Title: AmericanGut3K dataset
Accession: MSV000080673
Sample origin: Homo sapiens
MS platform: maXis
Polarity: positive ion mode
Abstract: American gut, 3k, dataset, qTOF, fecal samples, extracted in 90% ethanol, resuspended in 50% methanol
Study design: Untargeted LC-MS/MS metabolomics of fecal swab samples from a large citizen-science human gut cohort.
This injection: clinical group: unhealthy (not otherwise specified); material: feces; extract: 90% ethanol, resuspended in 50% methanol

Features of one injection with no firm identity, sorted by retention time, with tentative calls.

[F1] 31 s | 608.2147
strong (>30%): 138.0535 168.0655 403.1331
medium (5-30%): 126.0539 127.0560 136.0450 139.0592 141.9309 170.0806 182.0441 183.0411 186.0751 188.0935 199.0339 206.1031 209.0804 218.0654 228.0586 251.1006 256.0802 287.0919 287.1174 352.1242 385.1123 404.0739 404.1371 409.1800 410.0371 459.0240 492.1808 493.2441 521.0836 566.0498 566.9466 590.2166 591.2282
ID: Tentative composition C25H38NO16+. A better scan would help confirm this. (p = 0.78).
Annotated peaks: 385.1123: C17H21O10+; 352.1242: C13H22NO10+; 287.0919: C16H15O5+; 256.0802: C11H14NO6+; 218.0654: C8H12NO6+; 209.0804: C11H13O4+; 206.1031: C8H16NO5+; 186.0751: C8H12NO4+; 182.0441: C8H8NO4+; 170.0806: C8H12NO3+; 168.0655: C8H10NO3+; 126.0539: C6H8NO2+

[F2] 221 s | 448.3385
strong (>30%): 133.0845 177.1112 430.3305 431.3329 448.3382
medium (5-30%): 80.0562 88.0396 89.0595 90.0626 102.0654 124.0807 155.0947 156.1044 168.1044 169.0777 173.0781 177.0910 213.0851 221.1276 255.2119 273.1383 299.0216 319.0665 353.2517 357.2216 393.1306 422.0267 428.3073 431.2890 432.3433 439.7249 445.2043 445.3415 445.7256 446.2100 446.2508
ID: By mass alone: 102.0654 C3H8N3O+, 89.0595 C4H9O2+, 88.0396 C3H6NO2+. Often a marker: 89.0595 (polyethylene glycol unit); isomers are possible.

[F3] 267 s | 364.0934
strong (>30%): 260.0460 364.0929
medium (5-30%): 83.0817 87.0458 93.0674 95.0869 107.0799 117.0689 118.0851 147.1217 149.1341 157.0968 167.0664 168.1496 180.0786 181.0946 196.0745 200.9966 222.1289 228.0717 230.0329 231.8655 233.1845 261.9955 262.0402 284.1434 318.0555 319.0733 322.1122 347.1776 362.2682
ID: By mass alone: 118.0851 C5H12NO2+, 117.0689 C9H9+.

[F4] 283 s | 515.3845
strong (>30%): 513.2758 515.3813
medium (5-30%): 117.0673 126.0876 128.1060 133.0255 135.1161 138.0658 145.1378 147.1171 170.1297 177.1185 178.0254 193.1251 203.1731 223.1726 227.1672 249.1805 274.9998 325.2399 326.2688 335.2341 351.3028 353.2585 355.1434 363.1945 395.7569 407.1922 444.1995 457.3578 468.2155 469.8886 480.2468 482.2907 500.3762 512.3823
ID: By mass alone: 147.1171 C11H15+, 135.1161 C10H15+.

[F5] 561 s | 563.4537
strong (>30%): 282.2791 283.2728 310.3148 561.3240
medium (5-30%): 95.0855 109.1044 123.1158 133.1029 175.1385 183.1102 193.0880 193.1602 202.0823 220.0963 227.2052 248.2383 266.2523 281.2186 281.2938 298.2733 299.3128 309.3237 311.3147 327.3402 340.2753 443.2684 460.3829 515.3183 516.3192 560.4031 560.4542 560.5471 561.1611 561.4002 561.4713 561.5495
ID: By mass alone: 123.1158 C9H15+, 95.0855 C7H11+.
